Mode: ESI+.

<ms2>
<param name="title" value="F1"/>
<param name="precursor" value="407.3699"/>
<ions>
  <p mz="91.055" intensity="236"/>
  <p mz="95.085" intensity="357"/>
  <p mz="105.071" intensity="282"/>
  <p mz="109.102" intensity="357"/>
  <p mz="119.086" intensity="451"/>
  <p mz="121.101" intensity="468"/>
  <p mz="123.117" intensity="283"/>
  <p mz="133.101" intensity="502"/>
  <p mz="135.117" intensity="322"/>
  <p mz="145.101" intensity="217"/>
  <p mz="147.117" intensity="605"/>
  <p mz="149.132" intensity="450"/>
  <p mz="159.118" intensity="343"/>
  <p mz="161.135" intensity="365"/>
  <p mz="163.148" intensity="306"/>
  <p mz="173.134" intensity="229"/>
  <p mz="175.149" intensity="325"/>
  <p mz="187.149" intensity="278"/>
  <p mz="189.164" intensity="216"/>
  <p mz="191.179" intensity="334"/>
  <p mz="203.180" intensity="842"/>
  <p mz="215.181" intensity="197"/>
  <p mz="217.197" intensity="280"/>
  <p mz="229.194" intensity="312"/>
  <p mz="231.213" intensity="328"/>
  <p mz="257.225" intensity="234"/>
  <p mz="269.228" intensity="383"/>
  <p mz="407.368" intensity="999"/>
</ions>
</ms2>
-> Best ion formula, uncertain: C30H47+. The call may need more than this one scan. Eluted at 985 s.
Fragment ions: 91.055 = C7H7+; 95.085 = C7H11+; 105.071 = C8H9+; 109.102 = C8H13+; 119.086 = C9H11+; 121.101 = C9H13+; 123.117 = C9H15+; 133.101 = C10H13+; 135.117 = C10H15+; 145.101 = C11H13+; 147.117 = C11H15+; 159.118 = C12H15+; 163.148 = C12H19+; 173.134 = C13H17+; 175.149 = C13H19+; 187.149 = C14H19+; 189.164 = C14H21+; 191.179 = C14H23+; 203.180 = C15H23+; 215.181 = C16H23+; 217.197 = C16H25+; 269.228 = C20H29+; 407.368 = C30H47+ precursor

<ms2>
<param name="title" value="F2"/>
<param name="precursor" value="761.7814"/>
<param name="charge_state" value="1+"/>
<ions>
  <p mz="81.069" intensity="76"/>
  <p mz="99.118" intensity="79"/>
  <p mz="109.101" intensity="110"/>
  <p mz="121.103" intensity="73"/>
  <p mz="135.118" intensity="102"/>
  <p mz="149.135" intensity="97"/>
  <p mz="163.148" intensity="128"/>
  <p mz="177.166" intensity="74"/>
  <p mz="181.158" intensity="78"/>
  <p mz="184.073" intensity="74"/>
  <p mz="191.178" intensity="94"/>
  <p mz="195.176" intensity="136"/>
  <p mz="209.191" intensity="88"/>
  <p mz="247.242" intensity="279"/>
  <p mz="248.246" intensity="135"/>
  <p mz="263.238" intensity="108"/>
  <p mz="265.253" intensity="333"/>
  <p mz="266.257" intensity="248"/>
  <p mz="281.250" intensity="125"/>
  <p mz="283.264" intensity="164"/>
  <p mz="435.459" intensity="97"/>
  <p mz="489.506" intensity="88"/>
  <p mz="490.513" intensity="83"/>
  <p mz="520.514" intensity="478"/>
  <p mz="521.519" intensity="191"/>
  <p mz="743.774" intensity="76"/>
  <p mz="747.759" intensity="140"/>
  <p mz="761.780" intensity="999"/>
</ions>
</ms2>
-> Fragments with one fitting formula: 163.148 C12H19+, 135.118 C10H15+, 109.101 C8H13+, 99.118 C7H15+. No formula scored well. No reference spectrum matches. Eluted at 984 s.

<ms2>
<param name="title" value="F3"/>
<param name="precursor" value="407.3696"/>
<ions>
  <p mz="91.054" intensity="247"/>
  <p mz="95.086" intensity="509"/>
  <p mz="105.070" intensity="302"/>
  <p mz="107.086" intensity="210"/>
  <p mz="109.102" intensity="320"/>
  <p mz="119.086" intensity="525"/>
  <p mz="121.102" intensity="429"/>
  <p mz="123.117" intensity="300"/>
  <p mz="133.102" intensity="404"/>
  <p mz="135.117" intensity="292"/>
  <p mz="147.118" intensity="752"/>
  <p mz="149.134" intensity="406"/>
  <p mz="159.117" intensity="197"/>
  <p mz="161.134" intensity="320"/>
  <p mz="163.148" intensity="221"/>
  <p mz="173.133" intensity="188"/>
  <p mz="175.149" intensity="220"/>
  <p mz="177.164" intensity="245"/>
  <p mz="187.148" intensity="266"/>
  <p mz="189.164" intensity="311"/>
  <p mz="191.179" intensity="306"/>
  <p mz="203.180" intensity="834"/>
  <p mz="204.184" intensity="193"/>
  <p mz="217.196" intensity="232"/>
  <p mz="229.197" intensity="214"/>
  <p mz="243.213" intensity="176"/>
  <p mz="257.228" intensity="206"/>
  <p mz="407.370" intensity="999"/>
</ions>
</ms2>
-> Best ion formula, uncertain: C30H47+. The call may need more than this one scan. Eluted at 987 s.
Fragment ions: 91.054 = C7H7+; 95.086 = C7H11+; 105.070 = C8H9+; 107.086 = C8H11+; 109.102 = C8H13+; 119.086 = C9H11+; 121.102 = C9H13+; 123.117 = C9H15+; 133.102 = C10H13+; 135.117 = C10H15+; 147.118 = C11H15+; 159.117 = C12H15+; 161.134 = C12H17+; 163.148 = C12H19+; 173.133 = C13H17+; 175.149 = C13H19+; 177.164 = C13H21+; 187.148 = C14H19+; 189.164 = C14H21+; 191.179 = C14H23+; 203.180 = C15H23+; 217.196 = C16H25+; 229.197 = C17H25+; 243.213 = C18H27+; 257.228 = C19H29+; 407.370 = C30H47+ precursor

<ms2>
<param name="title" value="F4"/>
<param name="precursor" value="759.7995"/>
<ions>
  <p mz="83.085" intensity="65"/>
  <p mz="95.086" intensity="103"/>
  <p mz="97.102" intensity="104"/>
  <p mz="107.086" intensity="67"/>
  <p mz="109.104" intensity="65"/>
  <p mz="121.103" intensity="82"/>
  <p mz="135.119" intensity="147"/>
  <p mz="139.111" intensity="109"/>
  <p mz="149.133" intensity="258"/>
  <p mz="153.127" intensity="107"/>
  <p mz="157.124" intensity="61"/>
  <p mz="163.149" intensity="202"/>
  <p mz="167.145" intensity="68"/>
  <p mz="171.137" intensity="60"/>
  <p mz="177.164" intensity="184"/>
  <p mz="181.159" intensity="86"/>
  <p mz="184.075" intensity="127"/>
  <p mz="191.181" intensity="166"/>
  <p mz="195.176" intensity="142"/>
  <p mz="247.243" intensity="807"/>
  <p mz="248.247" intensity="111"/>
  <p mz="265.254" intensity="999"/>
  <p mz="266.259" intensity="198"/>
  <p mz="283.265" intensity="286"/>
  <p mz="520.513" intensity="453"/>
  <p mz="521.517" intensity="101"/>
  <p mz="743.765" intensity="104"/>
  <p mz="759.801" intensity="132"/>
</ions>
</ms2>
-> Best ion formula, uncertain: C52H103O2+. Eluted at 986 s.
Fragment ions: 83.085 = C6H11+; 95.086 = C7H11+; 97.102 = C7H13+; 107.086 = C8H11+; 139.111 = C9H15O+; 149.133 = C11H17+; 153.127 = C10H17O+; 157.124 = C9H17O2+; 163.149 = C12H19+; 177.164 = C13H21+; 181.159 = C12H21O+; 191.181 = C14H23+; 247.243 = C18H31+; 265.254 = C18H33O+; 283.265 = C18H35O2+; 743.765 = C51H99O2+ loss of CH4; 759.801 = C52H103O2+ precursor

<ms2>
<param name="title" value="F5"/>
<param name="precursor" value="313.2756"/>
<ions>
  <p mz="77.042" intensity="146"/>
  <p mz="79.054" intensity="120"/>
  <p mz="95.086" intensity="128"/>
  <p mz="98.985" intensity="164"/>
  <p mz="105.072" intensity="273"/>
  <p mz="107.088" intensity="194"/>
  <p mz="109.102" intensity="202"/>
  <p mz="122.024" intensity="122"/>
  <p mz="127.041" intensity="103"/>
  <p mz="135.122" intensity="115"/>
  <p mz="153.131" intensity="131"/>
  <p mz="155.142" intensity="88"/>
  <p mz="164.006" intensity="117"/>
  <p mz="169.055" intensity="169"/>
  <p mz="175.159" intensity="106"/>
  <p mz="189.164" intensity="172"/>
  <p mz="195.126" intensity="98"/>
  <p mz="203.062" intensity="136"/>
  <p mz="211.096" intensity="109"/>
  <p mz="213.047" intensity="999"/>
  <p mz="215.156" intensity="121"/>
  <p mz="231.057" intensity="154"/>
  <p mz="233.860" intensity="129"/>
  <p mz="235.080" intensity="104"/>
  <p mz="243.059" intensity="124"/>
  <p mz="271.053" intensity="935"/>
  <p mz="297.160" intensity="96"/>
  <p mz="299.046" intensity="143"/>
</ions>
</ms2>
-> Best ion formula, uncertain: C19H37O3+. Some main peaks are unassigned, so the spectrum may be mixed. Eluted at 986 s.

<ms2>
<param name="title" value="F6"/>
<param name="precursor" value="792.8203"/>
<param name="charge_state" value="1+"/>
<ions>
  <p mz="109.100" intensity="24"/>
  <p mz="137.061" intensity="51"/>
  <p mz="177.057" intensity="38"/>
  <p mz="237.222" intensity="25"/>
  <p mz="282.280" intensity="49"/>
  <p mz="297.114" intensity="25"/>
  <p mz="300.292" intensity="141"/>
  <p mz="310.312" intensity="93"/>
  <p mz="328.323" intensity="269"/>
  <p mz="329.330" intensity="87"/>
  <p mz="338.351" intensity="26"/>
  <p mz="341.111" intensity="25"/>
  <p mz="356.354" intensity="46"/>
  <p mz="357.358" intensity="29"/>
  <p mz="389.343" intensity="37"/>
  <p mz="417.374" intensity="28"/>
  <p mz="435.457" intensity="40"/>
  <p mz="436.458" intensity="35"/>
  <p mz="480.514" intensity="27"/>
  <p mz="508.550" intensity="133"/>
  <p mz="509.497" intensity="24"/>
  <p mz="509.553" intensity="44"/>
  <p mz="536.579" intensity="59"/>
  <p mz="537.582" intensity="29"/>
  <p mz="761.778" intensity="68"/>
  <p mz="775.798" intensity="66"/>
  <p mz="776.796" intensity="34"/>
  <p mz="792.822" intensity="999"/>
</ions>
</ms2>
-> Neutral losses: CH5N to 761.778. No formula scored well. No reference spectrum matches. Eluted at 987 s.

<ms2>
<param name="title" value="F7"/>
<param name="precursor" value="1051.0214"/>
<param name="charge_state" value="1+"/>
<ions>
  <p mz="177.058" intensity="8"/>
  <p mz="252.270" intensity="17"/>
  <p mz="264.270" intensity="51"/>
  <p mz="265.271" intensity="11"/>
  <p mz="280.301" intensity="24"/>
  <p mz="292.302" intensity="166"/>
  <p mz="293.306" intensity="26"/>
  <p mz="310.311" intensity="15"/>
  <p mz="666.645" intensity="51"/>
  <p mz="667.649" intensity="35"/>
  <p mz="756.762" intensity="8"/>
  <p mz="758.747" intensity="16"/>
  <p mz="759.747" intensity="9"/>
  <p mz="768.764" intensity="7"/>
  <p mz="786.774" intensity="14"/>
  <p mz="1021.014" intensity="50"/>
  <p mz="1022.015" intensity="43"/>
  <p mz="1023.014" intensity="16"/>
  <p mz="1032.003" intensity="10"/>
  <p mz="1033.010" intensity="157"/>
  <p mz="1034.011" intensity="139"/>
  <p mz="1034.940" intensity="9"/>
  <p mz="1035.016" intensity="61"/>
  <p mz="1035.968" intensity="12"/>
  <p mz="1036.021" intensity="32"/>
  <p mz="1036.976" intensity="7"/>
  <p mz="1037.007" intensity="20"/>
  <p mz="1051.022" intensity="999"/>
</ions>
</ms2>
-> Tentatively CCCCCCCCC=CCCCCCCCC(=O)OCCCCCCCCCCCCCCC=CCCCCCCCCCCCCCCCC(=O)NC(CO)C(O)C=CCCCCCCCCCCCCCCC or a related isomer (C70H133NO5, [M+H-H2O]+). Class: Fatty Acyls. Eluted at 986 s.
Chance of each structure for C70H133NO5 [M+H-H2O]+: CCCCCCCCC=CCCCCCCCC(=O)OCCCCCCCCCCCCCCC=CCCCCCCCCCCCCCCCC(=O)NC(CO)C(O)C=CCCCCCCCCCCCCCCC, p=0.13; something else, p=0.87
Fragment ions: 252.270 = C17H34N+; 264.270 = C18H34N+; 280.301 = C19H38N+; 292.302 = C20H38N+; 310.311 = C20H40NO+; 666.645 = C42H84NO4+; 756.762 = C51H98NO2+; 768.764 = C52H98NO2+; 786.774 = C52H100NO3+; 1021.014 = C69H130NO3+ loss of CH2O; 1022.015 = C69H131NO3+•; 1033.010 = C70H130NO3+ loss of H2O; 1034.011 = C70H131NO3+•; 1037.007 = C69H130NO4+ loss of CH2; 1051.022 = C70H132NO4+ precursor

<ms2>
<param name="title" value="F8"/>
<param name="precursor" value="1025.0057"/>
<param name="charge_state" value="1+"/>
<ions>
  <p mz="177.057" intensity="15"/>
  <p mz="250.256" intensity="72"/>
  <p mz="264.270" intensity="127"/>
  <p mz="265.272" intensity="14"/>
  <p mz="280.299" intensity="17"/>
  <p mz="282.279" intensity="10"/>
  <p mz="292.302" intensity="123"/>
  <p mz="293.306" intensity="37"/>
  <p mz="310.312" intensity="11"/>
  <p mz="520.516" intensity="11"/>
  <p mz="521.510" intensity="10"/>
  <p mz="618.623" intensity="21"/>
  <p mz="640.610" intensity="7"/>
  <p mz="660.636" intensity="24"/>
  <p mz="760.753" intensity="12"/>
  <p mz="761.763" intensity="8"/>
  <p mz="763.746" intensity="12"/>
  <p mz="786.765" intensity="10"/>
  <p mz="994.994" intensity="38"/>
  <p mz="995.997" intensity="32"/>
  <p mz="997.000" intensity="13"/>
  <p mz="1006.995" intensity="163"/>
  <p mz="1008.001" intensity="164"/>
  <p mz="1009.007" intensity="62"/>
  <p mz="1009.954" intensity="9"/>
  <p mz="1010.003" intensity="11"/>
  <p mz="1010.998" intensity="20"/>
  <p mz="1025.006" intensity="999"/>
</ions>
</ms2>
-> Best ion formula, uncertain: C68H130NO4+. Eluted at 984 s.
Chance of each structure for C68H131NO5 [M+H-H2O]+: CCCCCCCCC=CCCCCCCCCCC(=O)OCCCCCCCCCCCCCCCCCCCCCCCCCCCC(=O)NC(CO)C(O)C=CCCCCCCCCCCCCCCC, p=0.09; CCCCCCCC=CCCCCCCCC(=O)OCCCCCCCCCCCCCCCCCCCCCCCCCCCCCCC(=O)NC(CO)C(O)C=CCCCCCCCCCCCCCCC, p=0.06; CCCCCCCCC=CCCCCCCCC(=O)OCCCCCCCCCCCCCCCCCCCCCCCCCCCCCC(=O)NC(CO)C(O)C=CCCCCCCCCCCCCCCC, p=0.05; something else, p=0.80
Fragment ions: 264.270 = C18H34N+; 280.299 = C19H38N+; 282.279 = C18H36NO+; 292.302 = C20H38N+; 310.312 = C20H40NO+; 618.623 = C41H80NO2+; 760.753 = C50H98NO3+; 994.994 = C67H128NO3+ loss of CH2O; 995.997 = C67H129NO3+•; 1006.995 = C68H128NO3+ loss of H2O; 1008.001 = C68H129NO3+•; 1025.006 = C68H130NO4+ precursor

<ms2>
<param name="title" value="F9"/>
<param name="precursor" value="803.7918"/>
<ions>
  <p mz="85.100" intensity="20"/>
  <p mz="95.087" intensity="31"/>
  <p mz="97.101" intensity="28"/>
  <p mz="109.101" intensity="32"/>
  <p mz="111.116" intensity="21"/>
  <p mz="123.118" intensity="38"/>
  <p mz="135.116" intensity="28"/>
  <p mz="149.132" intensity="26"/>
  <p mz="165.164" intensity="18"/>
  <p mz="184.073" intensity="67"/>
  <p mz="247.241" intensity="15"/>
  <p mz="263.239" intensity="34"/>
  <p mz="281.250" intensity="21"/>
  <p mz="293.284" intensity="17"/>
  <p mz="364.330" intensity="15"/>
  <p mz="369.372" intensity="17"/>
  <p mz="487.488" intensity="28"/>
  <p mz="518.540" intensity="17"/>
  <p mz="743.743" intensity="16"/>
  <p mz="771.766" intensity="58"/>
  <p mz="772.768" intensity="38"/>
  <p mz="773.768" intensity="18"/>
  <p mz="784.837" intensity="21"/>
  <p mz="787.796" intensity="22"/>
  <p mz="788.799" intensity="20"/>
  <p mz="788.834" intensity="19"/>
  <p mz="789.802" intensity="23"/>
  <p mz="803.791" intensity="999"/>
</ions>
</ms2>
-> Neutral losses: CH4O to 771.766. Fragments with one fitting formula: 165.164 C12H21+, 123.118 C9H15+, 111.116 C8H15+, 109.101 C8H13+, 97.101 C7H13+, 95.087 C7H11+. No formula scored well. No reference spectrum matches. Eluted at 986 s.

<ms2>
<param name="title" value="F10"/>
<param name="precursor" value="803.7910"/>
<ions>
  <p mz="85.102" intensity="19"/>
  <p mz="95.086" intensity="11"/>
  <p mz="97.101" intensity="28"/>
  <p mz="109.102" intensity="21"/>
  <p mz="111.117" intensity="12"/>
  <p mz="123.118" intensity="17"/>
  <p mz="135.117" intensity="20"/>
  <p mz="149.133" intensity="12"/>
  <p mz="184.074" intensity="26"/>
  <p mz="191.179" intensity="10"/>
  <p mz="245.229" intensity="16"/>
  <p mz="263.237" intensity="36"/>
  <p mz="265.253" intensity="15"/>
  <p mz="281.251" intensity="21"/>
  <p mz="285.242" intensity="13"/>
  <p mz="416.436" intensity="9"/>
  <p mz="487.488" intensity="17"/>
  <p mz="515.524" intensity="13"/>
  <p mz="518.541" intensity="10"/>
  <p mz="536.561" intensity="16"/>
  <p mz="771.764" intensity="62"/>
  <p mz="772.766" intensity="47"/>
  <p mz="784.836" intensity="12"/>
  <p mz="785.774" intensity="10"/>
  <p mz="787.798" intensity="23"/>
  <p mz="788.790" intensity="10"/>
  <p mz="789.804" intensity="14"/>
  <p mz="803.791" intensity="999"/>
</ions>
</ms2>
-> Neutral losses: CH4O to 771.764. Fragments with one fitting formula: 149.133 C11H17+, 135.117 C10H15+, 123.118 C9H15+, 111.117 C8H15+, 109.102 C8H13+, 97.101 C7H13+, 95.086 C7H11+, 85.102 C6H13+. No formula scored well. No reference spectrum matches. Eluted at 984 s.

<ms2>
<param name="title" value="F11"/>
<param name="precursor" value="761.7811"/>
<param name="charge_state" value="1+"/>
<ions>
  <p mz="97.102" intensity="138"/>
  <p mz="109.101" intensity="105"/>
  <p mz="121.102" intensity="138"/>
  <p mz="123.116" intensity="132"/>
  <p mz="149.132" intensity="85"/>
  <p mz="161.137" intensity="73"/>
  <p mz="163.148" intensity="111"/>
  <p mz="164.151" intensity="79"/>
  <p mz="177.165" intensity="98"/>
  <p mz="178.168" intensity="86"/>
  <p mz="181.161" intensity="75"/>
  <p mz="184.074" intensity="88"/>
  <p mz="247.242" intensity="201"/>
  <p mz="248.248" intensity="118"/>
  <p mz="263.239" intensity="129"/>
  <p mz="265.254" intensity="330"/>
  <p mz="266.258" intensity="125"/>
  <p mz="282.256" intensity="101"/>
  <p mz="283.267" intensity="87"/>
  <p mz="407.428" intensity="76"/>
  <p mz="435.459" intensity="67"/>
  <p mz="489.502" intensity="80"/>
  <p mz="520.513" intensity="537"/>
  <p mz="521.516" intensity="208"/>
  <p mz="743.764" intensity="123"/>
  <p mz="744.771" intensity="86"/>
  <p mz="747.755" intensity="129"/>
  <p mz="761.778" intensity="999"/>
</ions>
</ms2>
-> Fragments with one fitting formula: 163.148 C12H19+, 149.132 C11H17+, 121.102 C9H13+, 109.101 C8H13+, 97.102 C7H13+. No formula scored well. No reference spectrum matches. Eluted at 986 s.

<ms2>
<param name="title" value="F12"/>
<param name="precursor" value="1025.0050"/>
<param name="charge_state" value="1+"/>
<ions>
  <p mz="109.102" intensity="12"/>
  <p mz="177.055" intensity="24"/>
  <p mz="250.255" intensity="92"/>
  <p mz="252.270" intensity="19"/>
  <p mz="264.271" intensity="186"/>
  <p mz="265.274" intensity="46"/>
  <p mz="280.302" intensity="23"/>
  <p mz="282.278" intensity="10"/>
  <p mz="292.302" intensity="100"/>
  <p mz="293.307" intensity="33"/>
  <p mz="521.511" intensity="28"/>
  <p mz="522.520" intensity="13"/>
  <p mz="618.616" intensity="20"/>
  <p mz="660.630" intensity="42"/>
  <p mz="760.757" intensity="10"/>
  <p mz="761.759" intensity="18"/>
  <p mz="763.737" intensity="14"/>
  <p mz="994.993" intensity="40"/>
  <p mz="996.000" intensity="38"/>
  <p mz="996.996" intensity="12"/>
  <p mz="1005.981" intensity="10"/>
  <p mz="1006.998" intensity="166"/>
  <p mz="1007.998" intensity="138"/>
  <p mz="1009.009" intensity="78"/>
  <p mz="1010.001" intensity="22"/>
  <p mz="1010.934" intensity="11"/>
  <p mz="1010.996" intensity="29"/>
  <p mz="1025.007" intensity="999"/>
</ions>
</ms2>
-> Best ion formula, uncertain: C68H130NO4+. Eluted at 986 s.
Chance of each structure for C68H131NO5 [M+H-H2O]+: CCCCCCCCC=CCCCCCCCCCC(=O)OCCCCCCCCCCCCCCCCCCCCCCCCCCCC(=O)NC(CO)C(O)C=CCCCCCCCCCCCCCCC, p=0.09; CCCCCCCC=CCCCCCCCC(=O)OCCCCCCCCCCCCCCCCCCCCCCCCCCCCCCC(=O)NC(CO)C(O)C=CCCCCCCCCCCCCCCC, p=0.06; CCCCCCCCC=CCCCCCCCC(=O)OCCCCCCCCCCCCCCCCCCCCCCCCCCCCCC(=O)NC(CO)C(O)C=CCCCCCCCCCCCCCCC, p=0.05; something else, p=0.80
Fragment ions: 109.102 = C8H13+; 177.055 = C10H9O3+; 250.255 = C17H32N+; 252.270 = C17H34N+; 264.271 = C18H34N+; 280.302 = C19H38N+; 292.302 = C20H38N+; 660.630 = C43H82NO3+; 760.757 = C50H98NO3+; 994.993 = C67H128NO3+ loss of CH2O; 996.000 = C67H129NO3+•; 1006.998 = C68H128NO3+ loss of H2O; 1007.998 = C68H129NO3+•; 1025.007 = C68H130NO4+ precursor

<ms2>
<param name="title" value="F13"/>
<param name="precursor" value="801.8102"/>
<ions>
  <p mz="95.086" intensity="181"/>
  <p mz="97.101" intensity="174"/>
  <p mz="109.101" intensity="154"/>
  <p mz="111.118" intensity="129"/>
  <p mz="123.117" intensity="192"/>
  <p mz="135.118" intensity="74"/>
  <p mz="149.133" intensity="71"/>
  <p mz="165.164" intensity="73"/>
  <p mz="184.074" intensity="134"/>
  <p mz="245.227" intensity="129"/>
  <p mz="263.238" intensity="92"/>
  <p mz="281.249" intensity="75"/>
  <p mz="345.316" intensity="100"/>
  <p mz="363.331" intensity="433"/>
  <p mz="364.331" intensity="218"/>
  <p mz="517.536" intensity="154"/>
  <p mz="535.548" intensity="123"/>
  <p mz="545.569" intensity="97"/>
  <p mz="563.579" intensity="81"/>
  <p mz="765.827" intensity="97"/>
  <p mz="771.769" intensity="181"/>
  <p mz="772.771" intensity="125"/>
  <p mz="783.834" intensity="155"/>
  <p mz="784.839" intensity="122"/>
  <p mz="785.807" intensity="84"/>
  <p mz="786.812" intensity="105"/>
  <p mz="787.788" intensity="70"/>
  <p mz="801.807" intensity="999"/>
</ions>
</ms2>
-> Fragments with one fitting formula: 165.164 C12H21+, 149.133 C11H17+, 135.118 C10H15+, 123.117 C9H15+, 109.101 C8H13+, 97.101 C7H13+, 95.086 C7H11+. No formula scored well. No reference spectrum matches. Eluted at 986 s.

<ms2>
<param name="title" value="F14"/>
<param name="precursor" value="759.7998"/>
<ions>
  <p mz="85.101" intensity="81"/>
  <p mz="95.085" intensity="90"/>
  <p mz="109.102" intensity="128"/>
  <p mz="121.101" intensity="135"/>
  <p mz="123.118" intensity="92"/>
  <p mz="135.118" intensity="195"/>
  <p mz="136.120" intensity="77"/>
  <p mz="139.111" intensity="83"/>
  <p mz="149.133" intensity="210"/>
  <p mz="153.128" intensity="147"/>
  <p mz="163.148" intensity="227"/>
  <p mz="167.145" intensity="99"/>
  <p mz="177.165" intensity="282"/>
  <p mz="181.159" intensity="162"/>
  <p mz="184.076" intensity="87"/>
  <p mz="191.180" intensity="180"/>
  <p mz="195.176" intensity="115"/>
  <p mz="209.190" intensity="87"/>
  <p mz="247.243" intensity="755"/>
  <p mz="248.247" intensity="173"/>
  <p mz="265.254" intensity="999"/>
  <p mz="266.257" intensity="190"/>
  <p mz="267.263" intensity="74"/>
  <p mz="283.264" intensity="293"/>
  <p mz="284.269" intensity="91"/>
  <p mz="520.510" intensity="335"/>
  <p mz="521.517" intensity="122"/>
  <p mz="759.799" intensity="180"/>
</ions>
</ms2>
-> Best ion formula, uncertain: C52H103O2+. Eluted at 984 s.
Fragment ions: 85.101 = C6H13+; 95.085 = C7H11+; 109.102 = C8H13+; 121.101 = C9H13+; 123.118 = C9H15+; 135.118 = C10H15+; 149.133 = C11H17+; 153.128 = C10H17O+; 163.148 = C12H19+; 177.165 = C13H21+; 181.159 = C12H21O+; 191.180 = C14H23+; 195.176 = C13H23O+; 209.190 = C14H25O+; 247.243 = C18H31+; 265.254 = C18H33O+; 283.264 = C18H35O2+; 759.799 = C52H103O2+ precursor

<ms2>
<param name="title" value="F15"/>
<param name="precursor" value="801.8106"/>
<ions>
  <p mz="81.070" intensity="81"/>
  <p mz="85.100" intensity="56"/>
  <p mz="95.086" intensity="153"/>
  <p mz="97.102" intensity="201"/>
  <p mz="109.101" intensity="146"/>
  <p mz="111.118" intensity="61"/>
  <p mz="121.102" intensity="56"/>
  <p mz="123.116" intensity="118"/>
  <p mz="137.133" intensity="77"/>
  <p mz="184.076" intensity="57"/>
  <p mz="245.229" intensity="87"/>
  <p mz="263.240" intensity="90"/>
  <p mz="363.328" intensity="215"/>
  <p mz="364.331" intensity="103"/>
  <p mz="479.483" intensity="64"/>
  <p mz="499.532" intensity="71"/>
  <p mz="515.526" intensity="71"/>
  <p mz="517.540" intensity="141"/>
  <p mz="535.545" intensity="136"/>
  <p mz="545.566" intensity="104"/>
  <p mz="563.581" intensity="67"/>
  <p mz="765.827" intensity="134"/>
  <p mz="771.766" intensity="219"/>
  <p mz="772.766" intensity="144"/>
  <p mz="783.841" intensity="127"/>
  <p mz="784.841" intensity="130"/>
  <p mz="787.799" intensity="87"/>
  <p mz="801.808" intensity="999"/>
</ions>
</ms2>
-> Fragments with one fitting formula: 137.133 C10H17+, 121.102 C9H13+, 109.101 C8H13+, 97.102 C7H13+, 95.086 C7H11+, 81.070 C6H9+. No formula scored well. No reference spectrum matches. Eluted at 985 s.
